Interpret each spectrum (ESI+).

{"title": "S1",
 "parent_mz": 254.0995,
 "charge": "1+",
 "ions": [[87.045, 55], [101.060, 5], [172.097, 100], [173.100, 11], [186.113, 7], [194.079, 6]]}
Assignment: Tentatively 2-[acetyl(2-acetyloxyethyl)amino]ethyl acetate, CC(=O)OCCN(CCOC(C)=O)C(C)=O (C10H17NO5, [M+Na]+). Likely class: Carboxylic acids and derivatives. Observed at 381 s.
Possible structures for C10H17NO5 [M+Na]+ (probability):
  65% 2-[acetyl(2-acetyloxyethyl)amino]ethyl acetate, CC(=O)OCCN(CCOC(C)=O)C(C)=O
  35% not listed
Fragment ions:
  87.045 C4H7O2+
  101.060 C5H9O2+
  172.097 C8H14NO3+
  186.113 C9H16NO3+
  194.079 C8H13NNaO3+

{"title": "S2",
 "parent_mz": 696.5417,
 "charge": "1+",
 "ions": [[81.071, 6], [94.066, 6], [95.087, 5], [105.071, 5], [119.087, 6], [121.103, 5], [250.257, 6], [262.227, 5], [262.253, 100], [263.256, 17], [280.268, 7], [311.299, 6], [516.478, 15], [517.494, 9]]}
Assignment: Tentatively the lipid HexCer 34:3;O2 (C40H73NO8, [M+H]+). This scan alone may not settle the call. Observed at 384 s.
Fragment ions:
  94.066 C6H8N+
  105.071 C8H9+
  262.253 C18H32N+
  516.478 C34H62NO2+

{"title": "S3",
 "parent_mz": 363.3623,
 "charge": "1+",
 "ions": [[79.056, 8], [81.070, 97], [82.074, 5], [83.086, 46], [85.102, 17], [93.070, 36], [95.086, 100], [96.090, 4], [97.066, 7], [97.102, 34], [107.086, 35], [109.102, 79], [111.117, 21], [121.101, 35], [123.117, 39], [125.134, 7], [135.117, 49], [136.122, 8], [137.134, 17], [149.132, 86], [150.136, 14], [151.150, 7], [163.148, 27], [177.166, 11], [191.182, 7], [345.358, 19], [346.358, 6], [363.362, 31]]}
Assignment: Ion formula C25H47O+; adduct and structure open. Observed at 369 s.
Fragment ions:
  81.070 C6H9+
  83.086 C6H11+
  85.102 C6H13+
  93.070 C7H9+
  95.086 C7H11+
  97.066 C6H9O+
  97.102 C7H13+
  107.086 C8H11+
  109.102 C8H13+
  111.117 C8H15+
  121.101 C9H13+
  123.117 C9H15+
  135.117 C10H15+
  149.132 C11H17+
  163.148 C12H19+
  363.362 C25H47O+ (precursor)

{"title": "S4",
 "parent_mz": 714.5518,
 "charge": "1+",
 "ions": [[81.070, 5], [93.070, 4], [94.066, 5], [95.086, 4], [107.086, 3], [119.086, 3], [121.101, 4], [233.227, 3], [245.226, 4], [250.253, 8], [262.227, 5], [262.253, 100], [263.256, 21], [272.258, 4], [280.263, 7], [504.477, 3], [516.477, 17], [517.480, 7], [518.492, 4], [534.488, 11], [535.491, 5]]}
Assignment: Tentatively the lipid HexCer 34:2;O3 (C40H75NO9, [M+H]+). Observed at 381 s.
Fragment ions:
  81.070 C6H9+
  94.066 C6H8N+
  95.086 C7H11+
  121.101 C9H13+
  250.253 C17H32N+
  262.253 C18H32N+
  272.258 C16H34NO2+
  280.263 C18H34NO+
  516.477 C34H62NO2+
  534.488 C34H64NO3+

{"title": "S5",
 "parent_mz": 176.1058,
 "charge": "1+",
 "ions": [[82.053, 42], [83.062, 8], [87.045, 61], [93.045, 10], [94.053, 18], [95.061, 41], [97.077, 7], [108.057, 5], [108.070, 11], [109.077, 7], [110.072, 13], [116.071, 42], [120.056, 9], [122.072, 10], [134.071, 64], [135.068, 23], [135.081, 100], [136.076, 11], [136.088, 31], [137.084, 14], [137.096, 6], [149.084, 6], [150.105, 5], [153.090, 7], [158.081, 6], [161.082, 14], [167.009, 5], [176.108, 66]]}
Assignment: Best ion formula, uncertain: C11H14NO+. Observed at 379 s.

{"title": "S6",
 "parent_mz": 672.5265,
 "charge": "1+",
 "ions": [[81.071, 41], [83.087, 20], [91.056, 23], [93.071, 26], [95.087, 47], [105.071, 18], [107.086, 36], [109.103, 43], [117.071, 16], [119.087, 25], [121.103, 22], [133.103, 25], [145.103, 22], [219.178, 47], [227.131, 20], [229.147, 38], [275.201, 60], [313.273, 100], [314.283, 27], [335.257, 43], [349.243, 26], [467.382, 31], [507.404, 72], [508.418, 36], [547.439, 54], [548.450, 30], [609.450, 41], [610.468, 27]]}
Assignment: By mass alone: 117.071 C9H9+, 107.086 C8H11+, 81.071 C6H9+. Observed at 367 s.

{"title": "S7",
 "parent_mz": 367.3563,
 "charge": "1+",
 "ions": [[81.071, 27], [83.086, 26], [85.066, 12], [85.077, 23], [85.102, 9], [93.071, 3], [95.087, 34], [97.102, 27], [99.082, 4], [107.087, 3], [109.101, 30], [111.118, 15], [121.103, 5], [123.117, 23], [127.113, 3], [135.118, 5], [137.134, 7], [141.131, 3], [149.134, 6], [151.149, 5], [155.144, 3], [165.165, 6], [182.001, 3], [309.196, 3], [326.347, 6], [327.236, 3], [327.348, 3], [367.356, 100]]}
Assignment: Ion formula C24H47O2+; adduct and structure open. Likely class: Fatty Acyls. This scan alone may not settle the call. Observed at 368 s.
Fragment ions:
  83.086 C6H11+
  85.102 C6H13+
  93.071 C7H9+
  97.102 C7H13+
  99.082 C6H11O+
  109.101 C8H13+
  123.117 C9H15+
  127.113 C8H15O+
  135.118 C10H15+
  137.134 C10H17+
  151.149 C11H19+
  155.144 C10H19O+
  165.165 C12H21+
  367.356 C24H47O2+ (precursor)

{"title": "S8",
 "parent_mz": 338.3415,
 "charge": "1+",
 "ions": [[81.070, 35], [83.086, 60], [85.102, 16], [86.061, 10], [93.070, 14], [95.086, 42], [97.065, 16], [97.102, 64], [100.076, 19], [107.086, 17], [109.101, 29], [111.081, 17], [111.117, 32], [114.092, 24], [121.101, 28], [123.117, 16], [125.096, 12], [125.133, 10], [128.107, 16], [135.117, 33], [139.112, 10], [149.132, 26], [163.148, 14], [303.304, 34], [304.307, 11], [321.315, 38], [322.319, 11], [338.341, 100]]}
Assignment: Ion C22H44NO+, likely [M+H]+ of C22H43NO; structure open. Likely class: Fatty Acyls. Observed at 373 s.
Fragment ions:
  81.070 C6H9+
  83.086 C6H11+
  85.102 C6H13+
  86.061 C4H8NO+
  93.070 C7H9+
  95.086 C7H11+
  97.065 C6H9O+
  97.102 C7H13+
  100.076 C5H10NO+
  107.086 C8H11+
  109.101 C8H13+
  111.081 C7H11O+
  111.117 C8H15+
  114.092 C6H12NO+
  121.101 C9H13+
  123.117 C9H15+
  125.096 C8H13O+
  125.133 C9H17+
  128.107 C7H14NO+
  135.117 C10H15+
  139.112 C9H15O+
  149.132 C11H17+
  163.148 C12H19+
  303.304 C22H39+
  321.315 C22H41O+
  338.341 C22H44NO+ (precursor)

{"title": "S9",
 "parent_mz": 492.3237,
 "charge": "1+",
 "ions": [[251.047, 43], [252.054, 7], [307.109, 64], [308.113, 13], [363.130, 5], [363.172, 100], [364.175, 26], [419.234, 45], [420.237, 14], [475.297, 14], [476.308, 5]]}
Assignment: Tentatively bis(2,4-ditert-butylphenyl) hydrogen phosphate, CC(C)(C)c1ccc(OP(=O)(O)Oc2ccc(C(C)(C)C)cc2C(C)(C)C)c(C(C)(C)C)c1 (C28H43O4P, [M+NH4]+). Likely class: Organic phosphoric acids and derivatives. Observed at 378 s.
Possible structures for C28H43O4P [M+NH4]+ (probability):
  64% bis(2,4-ditert-butylphenyl) hydrogen phosphate, CC(C)(C)c1ccc(OP(=O)(O)Oc2ccc(C(C)(C)C)cc2C(C)(C)C)c(C(C)(C)C)c1
  4% bis(2,6-ditert-butylphenyl) hydrogen phosphate, CC(C)(C)c1cccc(C(C)(C)C)c1OP(=O)(O)Oc1c(C(C)(C)C)cccc1C(C)(C)C
  3% bis(3,5-ditert-butylphenyl) hydrogen phosphate, CC(C)(C)c1cc(OP(=O)(O)Oc2cc(C(C)(C)C)cc(C(C)(C)C)c2)cc(C(C)(C)C)c1
  29% not listed
Fragment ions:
  251.047 C12H12O4P+
  307.109 C16H20O4P+
  363.172 C20H28O4P+
  419.234 C24H36O4P+
  475.297 C28H44O4P+

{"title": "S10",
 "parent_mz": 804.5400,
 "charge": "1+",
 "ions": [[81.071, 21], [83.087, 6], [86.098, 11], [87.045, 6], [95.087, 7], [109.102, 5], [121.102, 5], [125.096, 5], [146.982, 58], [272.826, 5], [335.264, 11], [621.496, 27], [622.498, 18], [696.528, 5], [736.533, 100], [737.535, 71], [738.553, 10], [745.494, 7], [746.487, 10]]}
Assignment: By mass alone: 109.102 C8H13+, 87.045 C4H7O2+. Observed at 382 s.

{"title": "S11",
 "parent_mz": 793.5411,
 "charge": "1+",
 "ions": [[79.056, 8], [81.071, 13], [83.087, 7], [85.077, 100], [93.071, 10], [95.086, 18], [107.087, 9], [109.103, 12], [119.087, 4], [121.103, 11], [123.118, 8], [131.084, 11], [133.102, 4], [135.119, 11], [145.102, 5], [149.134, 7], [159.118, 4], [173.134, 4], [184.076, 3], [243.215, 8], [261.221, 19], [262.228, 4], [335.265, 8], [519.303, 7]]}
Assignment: By mass alone: 145.102 C11H13+, 95.086 C7H11+, 85.077 C4H9N2+, 81.071 C6H9+. Observed at 368 s.

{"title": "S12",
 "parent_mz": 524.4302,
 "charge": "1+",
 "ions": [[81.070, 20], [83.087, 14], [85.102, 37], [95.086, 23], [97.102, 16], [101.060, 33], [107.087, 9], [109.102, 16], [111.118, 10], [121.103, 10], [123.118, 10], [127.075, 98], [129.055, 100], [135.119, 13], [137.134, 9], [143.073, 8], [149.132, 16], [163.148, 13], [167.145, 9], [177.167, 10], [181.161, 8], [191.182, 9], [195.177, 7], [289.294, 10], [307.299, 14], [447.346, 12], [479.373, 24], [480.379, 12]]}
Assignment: Best ion formula, uncertain: C31H58NO5+. Observed at 371 s.
Fragment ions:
  81.070 C6H9+
  85.102 C6H13+
  95.086 C7H11+
  97.102 C7H13+
  101.060 C5H9O2+
  109.102 C8H13+
  127.075 C7H11O2+
  129.055 C6H9O3+
  149.132 C11H17+
  163.148 C12H19+
  307.299 C21H39O+
  447.346 C28H47O4+
  479.373 C29H51O5+

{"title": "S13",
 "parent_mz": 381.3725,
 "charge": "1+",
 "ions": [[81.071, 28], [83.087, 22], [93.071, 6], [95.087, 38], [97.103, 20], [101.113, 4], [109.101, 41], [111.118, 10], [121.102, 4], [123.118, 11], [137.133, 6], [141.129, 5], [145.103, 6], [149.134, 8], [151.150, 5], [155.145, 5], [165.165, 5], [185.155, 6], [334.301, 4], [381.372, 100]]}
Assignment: Best ion formula, uncertain: C25H49O2+. This ion alone may not settle the call. Observed at 378 s.

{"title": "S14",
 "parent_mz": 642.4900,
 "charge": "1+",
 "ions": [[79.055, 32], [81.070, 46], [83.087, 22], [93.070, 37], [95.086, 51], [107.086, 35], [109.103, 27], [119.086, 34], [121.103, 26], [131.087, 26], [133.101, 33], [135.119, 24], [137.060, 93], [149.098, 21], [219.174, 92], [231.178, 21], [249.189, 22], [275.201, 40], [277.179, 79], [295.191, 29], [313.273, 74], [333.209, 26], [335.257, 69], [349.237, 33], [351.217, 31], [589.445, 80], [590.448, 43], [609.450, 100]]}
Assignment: Best ion formula, uncertain: C36H68NO8+. This scan alone may not settle the call. Observed at 366 s.
Fragment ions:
  79.055 C6H7+
  81.070 C6H9+
  93.070 C7H9+
  95.086 C7H11+
  107.086 C8H11+
  119.086 C9H11+
  133.101 C10H13+
  137.060 C8H9O2+
  219.174 C15H23O+
  275.201 C18H27O2+
  277.179 C17H25O3+
  295.191 C17H27O4+
  333.209 C23H27NO+•
  349.237 C21H33O4+
  351.217 C20H31O5+
  589.445 C36H61O6+

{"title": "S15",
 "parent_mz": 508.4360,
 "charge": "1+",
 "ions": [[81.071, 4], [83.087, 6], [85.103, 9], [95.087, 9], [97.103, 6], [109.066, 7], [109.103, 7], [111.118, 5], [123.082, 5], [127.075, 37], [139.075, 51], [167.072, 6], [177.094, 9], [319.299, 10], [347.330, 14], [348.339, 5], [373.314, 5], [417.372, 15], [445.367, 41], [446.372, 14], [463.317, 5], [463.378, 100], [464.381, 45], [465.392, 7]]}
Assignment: Best ion formula, uncertain: C31H58NO4+. Observed at 371 s.
Fragment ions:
  123.082 C8H11O+
  127.075 C7H11O2+
  139.075 C8H11O2+
  319.299 C22H39O+
  347.330 C24H43O+
  417.372 C28H49O2+
  445.367 C29H49O3+
  463.378 C29H51O4+

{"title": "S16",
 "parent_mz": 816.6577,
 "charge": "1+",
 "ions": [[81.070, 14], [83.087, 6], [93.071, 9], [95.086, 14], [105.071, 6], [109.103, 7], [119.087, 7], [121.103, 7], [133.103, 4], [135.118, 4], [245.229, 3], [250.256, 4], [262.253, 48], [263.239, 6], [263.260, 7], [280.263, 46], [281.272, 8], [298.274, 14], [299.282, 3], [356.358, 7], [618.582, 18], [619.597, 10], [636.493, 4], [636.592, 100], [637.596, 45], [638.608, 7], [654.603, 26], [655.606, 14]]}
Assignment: Ion C46H90NO10+, likely [M+H]+ of C46H89NO10; structure open. Observed at 367 s.
Fragment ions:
  81.070 C6H9+
  95.086 C7H11+
  262.253 C18H32N+
  263.239 C18H31O+
  280.263 C18H34NO+
  298.274 C18H36NO2+
  618.582 C40H76NO3+
  636.592 C40H78NO4+
  638.608 C40H80NO4+
  654.603 C40H80NO5+
  655.606 C44H79O3+

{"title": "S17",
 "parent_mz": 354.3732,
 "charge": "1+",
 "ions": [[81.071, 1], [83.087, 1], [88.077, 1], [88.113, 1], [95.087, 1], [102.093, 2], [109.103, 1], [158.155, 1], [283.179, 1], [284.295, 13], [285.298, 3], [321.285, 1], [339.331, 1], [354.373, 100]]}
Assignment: Best ion formula, uncertain: C23H48NO+. This scan alone may not settle the call. Observed at 381 s.
Fragment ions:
  81.071 C6H9+
  88.077 C4H10NO+
  284.295 C18H38NO+
  354.373 C23H48NO+ (precursor)

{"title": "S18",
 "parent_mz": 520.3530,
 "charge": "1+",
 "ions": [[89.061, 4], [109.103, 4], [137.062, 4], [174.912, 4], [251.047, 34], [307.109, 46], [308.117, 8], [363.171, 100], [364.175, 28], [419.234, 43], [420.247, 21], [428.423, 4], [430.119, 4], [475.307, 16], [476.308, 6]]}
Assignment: Best ion formula, uncertain: C30H51NO4P+. Observed at 376 s.

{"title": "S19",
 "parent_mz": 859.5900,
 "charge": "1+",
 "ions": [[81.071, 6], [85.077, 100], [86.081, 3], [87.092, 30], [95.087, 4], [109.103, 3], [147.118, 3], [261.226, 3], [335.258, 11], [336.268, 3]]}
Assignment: By mass alone: 87.092 C4H11N2+, 85.077 C4H9N2+. Observed at 375 s.

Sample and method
Species: Zea mays
Acquired on: Q-Exactive
Run details: method: Q-Exactive LC-MS/MS
Project: 3D-Maize I
